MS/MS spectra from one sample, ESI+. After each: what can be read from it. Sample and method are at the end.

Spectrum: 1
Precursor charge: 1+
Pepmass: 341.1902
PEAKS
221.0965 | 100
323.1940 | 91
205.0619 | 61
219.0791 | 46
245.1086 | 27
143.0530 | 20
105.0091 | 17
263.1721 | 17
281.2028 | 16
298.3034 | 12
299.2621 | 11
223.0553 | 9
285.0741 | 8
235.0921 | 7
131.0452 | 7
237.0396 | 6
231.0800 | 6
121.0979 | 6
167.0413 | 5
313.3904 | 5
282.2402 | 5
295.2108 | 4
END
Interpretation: Best ion formula, uncertain: C25H25O+. This scan alone may not settle the call. Observed at 22.3 min.

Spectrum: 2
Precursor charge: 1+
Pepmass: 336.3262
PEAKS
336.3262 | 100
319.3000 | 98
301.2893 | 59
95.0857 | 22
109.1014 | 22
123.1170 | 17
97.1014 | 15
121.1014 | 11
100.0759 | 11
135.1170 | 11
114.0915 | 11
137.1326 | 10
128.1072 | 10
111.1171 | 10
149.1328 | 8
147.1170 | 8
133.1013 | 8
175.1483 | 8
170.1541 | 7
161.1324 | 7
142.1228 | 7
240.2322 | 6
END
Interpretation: Ion formula C22H42NO+; adduct and structure open. Estimated probability 0.99. Observed at 22.5 min.
Peaks:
m/z 95.0857 C7H11+
m/z 97.1014 C7H13+
m/z 100.0759 C5H10NO+
m/z 109.1014 C8H13+
m/z 111.1171 C8H15+
m/z 114.0915 C6H12NO+
m/z 121.1014 C9H13+
m/z 123.1170 C9H15+
m/z 128.1072 C7H14NO+
m/z 133.1013 C10H13+
m/z 135.1170 C10H15+
m/z 137.1326 C10H17+
m/z 142.1228 C8H16NO+
m/z 147.1170 C11H15+
m/z 149.1328 C11H17+
m/z 161.1324 C12H17+
m/z 170.1541 C10H20NO+
m/z 175.1483 C13H19+
m/z 240.2322 C15H30NO+ (C7H12 lost)
m/z 301.2893 C22H37+ (H2O + NH3 lost)
m/z 319.3000 C22H39O+ (NH3 lost)
m/z 336.3262 C22H42NO+ precursor

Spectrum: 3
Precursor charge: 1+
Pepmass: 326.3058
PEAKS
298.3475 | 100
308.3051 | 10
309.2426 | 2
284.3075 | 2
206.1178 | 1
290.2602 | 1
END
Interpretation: Best ion formula, uncertain: C20H40NO2+. Some main peaks are unassigned, so the spectrum may be mixed. Observed at 23.1 min.

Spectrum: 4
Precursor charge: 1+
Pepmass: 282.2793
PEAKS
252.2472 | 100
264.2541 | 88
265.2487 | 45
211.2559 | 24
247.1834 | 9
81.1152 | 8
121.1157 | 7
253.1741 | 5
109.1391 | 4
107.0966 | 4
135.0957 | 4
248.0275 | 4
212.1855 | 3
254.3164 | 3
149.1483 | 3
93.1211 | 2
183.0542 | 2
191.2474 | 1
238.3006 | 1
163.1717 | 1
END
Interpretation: Best ion formula, uncertain: C18H36NO+. Observed at 23.1 min.

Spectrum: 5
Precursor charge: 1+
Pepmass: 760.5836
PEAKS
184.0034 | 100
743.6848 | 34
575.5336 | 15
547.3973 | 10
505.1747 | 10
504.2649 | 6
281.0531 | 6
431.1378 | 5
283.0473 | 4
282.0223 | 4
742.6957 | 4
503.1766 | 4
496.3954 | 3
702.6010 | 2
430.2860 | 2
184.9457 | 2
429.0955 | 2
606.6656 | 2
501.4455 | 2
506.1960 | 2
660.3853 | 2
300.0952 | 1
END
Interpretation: Best ion formula, uncertain: C42H83NO8P+. Observed at 23.4 min.

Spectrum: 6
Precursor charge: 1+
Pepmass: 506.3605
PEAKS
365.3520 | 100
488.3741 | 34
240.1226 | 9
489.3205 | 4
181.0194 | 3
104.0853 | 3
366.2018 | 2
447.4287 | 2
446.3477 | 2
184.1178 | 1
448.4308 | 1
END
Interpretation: Ion formula C26H53NO6P+; adduct and structure open. This scan alone may not settle the call. Observed at 23.6 min.

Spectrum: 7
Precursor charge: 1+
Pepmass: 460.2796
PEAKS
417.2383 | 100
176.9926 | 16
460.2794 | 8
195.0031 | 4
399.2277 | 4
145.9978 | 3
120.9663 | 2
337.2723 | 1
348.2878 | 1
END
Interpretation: A weak lead: LPE O-16:1, C21H44NO6P, [M+Na]+. Estimated probability 0.54. Observed at 23.7 min.
Peaks:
m/z 176.9926 C3H7NaO5P+
m/z 195.0031 C3H9NaO6P+
m/z 417.2383 C19H39NaO6P+ (C2H5N lost)
m/z 460.2794 C21H44NNaO6P+ precursor

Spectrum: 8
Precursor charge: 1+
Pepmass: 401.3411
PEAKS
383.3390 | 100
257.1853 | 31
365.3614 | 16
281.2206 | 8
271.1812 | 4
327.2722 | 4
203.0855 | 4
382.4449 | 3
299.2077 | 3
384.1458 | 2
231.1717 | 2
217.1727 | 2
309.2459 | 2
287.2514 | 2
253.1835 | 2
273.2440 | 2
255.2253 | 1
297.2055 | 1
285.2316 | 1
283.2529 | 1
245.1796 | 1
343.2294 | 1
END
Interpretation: Ion C27H45O2+, likely [M+H]+ of C27H44O2; structure open. Some main peaks are unassigned, so the spectrum may be mixed. Observed at 23.9 min.

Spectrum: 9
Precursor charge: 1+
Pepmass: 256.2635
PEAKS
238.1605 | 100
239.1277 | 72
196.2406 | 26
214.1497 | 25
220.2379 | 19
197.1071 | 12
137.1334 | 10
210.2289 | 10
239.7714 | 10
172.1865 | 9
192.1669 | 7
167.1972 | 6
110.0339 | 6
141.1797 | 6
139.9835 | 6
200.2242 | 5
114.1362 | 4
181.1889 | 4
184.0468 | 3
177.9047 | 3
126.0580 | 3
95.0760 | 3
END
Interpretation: Best ion formula, uncertain: C16H34NO+. Observed at 24.1 min.

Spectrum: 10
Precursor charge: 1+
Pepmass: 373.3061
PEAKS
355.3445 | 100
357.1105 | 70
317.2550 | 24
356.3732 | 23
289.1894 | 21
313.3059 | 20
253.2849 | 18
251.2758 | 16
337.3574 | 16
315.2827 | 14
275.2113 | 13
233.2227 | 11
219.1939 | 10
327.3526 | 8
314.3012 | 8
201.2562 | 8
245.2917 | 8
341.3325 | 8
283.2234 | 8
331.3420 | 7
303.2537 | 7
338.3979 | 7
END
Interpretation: Best ion formula, uncertain: C20H41N2O4+. This scan alone may not settle the call. Some main peaks are unassigned, so the spectrum may be mixed. Observed at 24.2 min.

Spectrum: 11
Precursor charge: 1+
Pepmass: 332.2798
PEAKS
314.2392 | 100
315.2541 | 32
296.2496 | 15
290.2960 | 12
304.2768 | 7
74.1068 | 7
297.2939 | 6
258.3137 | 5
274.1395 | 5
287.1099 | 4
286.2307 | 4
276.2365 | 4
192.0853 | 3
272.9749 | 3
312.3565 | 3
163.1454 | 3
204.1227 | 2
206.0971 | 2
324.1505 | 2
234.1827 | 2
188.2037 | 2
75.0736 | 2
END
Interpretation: Best ion formula, uncertain: C18H38NO4+. Some main peaks are unassigned, so the spectrum may be mixed. Observed at 24.2 min.

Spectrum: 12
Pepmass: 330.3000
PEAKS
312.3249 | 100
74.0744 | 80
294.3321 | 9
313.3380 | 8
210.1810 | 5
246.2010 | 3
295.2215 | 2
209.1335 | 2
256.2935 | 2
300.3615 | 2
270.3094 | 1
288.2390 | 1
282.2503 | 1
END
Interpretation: Best ion formula, uncertain: C19H40NO3+. Some main peaks are unassigned, so the spectrum may be mixed. Observed at 24.2 min.

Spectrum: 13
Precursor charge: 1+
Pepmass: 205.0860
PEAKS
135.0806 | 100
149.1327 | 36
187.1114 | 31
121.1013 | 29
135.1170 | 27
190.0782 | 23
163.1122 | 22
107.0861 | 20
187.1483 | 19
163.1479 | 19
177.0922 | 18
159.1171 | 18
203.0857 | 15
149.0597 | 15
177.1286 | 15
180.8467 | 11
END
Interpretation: Ion formula C12H13O3+; adduct and structure open. Observed at 24.3 min.

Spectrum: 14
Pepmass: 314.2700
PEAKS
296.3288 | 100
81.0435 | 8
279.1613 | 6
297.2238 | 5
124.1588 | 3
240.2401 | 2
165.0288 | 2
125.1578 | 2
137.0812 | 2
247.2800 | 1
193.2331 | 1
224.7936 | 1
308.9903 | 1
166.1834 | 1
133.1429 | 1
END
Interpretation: Best ion formula, uncertain: C18H36NO3+. This scan alone may not settle the call. Some main peaks are unassigned, so the spectrum may be mixed. Observed at 24.5 min.

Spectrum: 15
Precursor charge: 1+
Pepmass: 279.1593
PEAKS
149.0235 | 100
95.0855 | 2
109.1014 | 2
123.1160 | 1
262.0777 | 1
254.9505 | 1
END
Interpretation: Ion C16H23O4+, likely [M+H]+ of C16H22O4; structure open. Estimated probability 0.99. Observed at 25.0 min.
Chance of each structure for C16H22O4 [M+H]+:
Dibutyl phthalate, CCCCOC(=O)c1ccccc1C(=O)OCCCC: 0.30
Diisobutyl phthalate, CC(C)COC(=O)c1ccccc1C(=O)OCC(C)C: 0.07
MEHP, CCCCC(CC)COC(=O)c1ccccc1C(=O)O: 0.05
not listed: 0.58
Peaks:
m/z 149.0235 C8H5O3+

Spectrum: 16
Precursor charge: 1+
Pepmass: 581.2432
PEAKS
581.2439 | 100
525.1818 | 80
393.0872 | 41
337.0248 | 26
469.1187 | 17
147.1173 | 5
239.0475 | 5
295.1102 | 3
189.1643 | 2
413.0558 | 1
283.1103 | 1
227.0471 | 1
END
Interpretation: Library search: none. No formula scored well. Neutral losses: C4H8 to 525.1818. Low-mass fragments fit 147.1173 C11H15+. Observed at 25.0 min.

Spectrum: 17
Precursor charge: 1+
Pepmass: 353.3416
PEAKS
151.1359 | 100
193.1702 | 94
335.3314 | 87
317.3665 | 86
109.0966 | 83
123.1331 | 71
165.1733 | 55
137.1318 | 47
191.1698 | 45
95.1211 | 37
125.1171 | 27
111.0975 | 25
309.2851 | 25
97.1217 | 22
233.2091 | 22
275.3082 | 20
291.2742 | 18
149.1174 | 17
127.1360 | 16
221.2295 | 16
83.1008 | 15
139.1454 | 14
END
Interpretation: Best ion formula, uncertain: C23H45O2+. Some main peaks are unassigned, so the spectrum may be mixed. Observed at 25.3 min.

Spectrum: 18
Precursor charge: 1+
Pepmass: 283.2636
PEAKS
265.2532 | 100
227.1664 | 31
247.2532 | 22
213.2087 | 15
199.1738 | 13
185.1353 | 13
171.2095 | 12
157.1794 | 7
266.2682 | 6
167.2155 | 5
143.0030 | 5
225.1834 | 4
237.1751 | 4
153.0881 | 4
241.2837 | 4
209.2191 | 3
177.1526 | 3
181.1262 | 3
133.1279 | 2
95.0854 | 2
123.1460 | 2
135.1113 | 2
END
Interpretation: A weak lead: FA 18:1, C18H34O2, [M+H]+. Observed at 25.3 min.

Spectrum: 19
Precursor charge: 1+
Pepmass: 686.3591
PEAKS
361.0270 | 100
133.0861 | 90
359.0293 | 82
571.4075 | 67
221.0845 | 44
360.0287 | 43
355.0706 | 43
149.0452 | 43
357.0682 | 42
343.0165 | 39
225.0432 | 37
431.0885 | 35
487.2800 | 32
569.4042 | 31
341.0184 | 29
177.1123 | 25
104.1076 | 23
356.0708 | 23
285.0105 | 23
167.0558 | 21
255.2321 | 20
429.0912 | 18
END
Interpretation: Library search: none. No formula scored well. Low-mass fragments fit 104.1076 C5H14NO+. Observed at 25.7 min.

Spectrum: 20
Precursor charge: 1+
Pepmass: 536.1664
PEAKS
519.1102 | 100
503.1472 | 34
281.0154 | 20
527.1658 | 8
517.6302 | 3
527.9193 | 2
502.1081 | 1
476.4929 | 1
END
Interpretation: Likely siloxane background ion. This scan alone may not settle the call. Estimated probability 0.93. Observed at 26.0 min.

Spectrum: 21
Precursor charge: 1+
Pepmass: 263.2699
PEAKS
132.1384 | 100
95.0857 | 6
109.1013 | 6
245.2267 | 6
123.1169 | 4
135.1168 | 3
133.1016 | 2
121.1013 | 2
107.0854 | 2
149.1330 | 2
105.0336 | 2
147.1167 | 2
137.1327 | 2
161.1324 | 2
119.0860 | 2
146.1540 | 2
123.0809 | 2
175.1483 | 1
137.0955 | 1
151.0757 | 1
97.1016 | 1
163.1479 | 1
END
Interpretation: Best ion formula, uncertain: C14H35N2O2+. Estimated probability 0.74. Observed at 26.4 min.
Peaks:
m/z 95.0857 C7H11+
m/z 109.1013 C8H13+
m/z 132.1384 C7H18NO+

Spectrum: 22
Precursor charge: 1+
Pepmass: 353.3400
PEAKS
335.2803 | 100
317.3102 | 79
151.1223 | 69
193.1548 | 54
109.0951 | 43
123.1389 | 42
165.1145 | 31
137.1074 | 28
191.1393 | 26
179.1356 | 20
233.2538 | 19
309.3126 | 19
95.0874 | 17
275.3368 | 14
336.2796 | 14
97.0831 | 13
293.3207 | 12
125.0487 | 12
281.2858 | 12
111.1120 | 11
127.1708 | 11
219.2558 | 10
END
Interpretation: Ion formula C23H45O2+; adduct and structure open. This scan alone may not settle the call. Some main peaks are unassigned, so the spectrum may be mixed. Observed at 26.5 min.

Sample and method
Source: Homo sapiens
Mass spectrometer: LTQ Orbitrap Velos
Preparation in this study: MPLEx chloroform/methanol extraction of cells; lipid (organic) phase dried and analysed by reversed-phase LC-MS/MS on LTQ Orbitrap Velos, positive mode, HSS T3 column.
Time: 0 h
Extract: MPLEx chloroform/methanol, lipid phase
Material: primary human airway epithelial cells
Method: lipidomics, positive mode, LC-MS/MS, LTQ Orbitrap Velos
Treatment: mock infection
Title: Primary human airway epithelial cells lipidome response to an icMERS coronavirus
